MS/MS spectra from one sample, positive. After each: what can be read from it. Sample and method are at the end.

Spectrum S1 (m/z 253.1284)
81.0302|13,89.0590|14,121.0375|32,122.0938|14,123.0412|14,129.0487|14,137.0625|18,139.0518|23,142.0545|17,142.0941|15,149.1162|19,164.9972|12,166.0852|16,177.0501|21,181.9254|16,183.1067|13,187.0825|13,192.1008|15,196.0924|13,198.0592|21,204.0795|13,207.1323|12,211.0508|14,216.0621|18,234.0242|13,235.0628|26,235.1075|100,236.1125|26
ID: Low-mass fragments fit 89.0590 C4H9O2+. Retention time: 38 s.

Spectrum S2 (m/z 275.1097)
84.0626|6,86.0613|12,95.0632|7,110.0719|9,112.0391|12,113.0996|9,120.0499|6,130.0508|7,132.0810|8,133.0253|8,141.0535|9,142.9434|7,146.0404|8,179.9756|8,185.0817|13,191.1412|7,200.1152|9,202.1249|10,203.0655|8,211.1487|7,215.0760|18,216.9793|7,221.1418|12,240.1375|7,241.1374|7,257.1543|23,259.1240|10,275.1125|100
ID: Low-mass fragments fit 112.0391 C5H6NO2+. Retention time: 39 s.

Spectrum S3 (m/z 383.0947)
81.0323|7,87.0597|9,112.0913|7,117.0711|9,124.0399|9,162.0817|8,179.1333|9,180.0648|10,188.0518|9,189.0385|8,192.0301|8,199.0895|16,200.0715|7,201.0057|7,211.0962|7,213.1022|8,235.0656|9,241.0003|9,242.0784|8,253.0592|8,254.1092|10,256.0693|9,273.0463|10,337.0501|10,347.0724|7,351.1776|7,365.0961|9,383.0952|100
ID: Tentative composition C15H20NaO10+. A better scan would help confirm this. Retention time: 41 s.
